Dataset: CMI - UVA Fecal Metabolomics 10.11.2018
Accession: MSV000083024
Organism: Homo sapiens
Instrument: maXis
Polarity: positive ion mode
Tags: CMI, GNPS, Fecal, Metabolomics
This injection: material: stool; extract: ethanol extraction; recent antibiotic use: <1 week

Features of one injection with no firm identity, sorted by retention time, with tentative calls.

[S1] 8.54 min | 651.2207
95.0850  7 [C7H11+];
97.1024  12;
105.0702  7 [C8H9+];
117.0890  5;
119.9484  6;
122.0689  6;
133.1023  8;
157.1055  6;
166.0918  6;
177.0703  5 [C14H9+];
179.1804  8;
199.1671  7;
239.1258  5;
245.2220  5;
250.8995  5;
251.1418  5 [C18H19O+];
253.9816  5;
255.2295  6;
263.2369  17;
264.2433  5;
264.2676  14;
283.2613  6;
337.1042  100 [C18H18NaO5+];
338.1081  23;
353.1463  5;
394.1574  6;
621.4243  6;
648.4435  5
Interpretation: Tentative composition C36H36NaO10+.

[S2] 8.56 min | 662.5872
77.0585  2 [C3H9O2+];
87.0441  5 [C4H7O2+];
99.0803  5 [C6H11O+];
101.0956  4 [C6H13O+];
108.0842  13;
115.0752  9 [C6H11O2+];
117.0908  20 [C6H13O2+];
118.0939  2;
137.1063  8;
149.1006  2;
150.1354  2;
166.1257  2;
173.1219  2;
175.1344  8 [C12H17N+•];
177.1422  2;
209.0144  2;
213.1103  2;
225.1702  4;
291.2184  2;
380.3316  44 [C27H42N+];
381.3360  17;
395.3686  2;
452.3564  2;
648.6254  2;
659.4942  2;
660.5322  2;
660.5672  3;
662.5876  100 [C45H76NO2+ precursor]
Interpretation: Tentative composition C45H76NO2+.

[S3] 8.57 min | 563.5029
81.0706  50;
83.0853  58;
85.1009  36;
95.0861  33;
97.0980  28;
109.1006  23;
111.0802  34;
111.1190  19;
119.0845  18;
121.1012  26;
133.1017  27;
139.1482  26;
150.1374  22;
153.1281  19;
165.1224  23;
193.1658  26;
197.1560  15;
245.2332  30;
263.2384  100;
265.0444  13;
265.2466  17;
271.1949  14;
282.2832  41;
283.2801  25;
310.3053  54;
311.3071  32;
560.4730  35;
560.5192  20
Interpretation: Ion formula C36H67O4+; adduct and structure open. This scan alone may not settle the call. Much of the strong signal is not assigned to this ion.

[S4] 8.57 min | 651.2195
82.0726  4;
111.1153  4;
115.0770  5;
121.1010  8 [C9H13+];
132.0938  4;
135.1225  5;
171.1351  7;
177.1647  4;
179.1443  4;
183.0012  4;
245.2240  4;
263.2315  8;
264.2715  7;
265.2541  5;
309.1942  4;
321.2432  4;
337.0608  6;
337.1058  100 [C20H17O5+];
338.0568  4;
338.1117  14;
357.2814  4;
376.2268  4;
630.5809  4;
634.5154  4;
648.4392  9;
648.5301  4;
649.4578  5;
649.4907  5
Interpretation: Tentative composition C36H36NaO10+.

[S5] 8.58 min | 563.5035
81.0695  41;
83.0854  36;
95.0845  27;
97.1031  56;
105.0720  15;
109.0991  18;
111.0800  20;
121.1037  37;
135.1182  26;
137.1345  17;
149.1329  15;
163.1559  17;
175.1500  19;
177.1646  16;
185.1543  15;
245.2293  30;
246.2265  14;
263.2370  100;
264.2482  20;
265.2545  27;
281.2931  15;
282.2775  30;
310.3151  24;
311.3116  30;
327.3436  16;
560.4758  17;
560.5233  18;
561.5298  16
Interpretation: Ion formula C36H67O4+; adduct and structure open. Much of the strong signal is not assigned to this ion.

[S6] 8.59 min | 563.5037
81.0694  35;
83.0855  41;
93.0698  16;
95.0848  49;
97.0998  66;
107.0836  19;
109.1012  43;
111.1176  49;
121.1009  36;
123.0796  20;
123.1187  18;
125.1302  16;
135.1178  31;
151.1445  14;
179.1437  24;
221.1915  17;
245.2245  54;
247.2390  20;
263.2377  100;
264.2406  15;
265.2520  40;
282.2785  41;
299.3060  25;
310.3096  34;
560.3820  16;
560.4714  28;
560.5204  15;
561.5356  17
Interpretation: Ion formula C36H67O4+; adduct and structure open. This scan alone may not settle the call.

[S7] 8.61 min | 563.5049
81.0685  36;
83.0860  82 [C6H11+];
93.0700  23 [C7H9+];
95.0849  55 [C7H11+];
97.1018  100 [C7H13+];
109.1003  68 [C8H13+];
111.1160  47 [C8H15+];
123.1151  24;
135.1163  28 [C10H15+];
143.1071  32 [C8H15O2+];
149.1334  30;
151.1108  24 [C10H15O+];
163.1501  26;
167.1530  24;
179.1441  24;
181.1581  30 [C12H21O+];
245.2268  61;
247.2448  24;
263.2361  82 [C18H31O+];
264.2408  30;
265.2581  57;
282.2827  45;
299.3056  30;
309.3242  25;
310.3116  48;
327.3369  38;
560.4640  26;
560.5213  36
Interpretation: Tentative composition C36H67O4+. This scan alone may not settle the call.

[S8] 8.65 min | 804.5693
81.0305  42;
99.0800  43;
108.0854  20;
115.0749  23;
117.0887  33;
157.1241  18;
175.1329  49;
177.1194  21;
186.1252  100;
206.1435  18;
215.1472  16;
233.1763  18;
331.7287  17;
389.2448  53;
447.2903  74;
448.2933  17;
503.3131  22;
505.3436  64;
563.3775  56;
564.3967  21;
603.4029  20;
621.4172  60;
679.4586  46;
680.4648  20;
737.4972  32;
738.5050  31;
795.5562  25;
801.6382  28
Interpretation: By mass alone: 115.0749 C6H11O2+, 99.0800 C6H11O+.
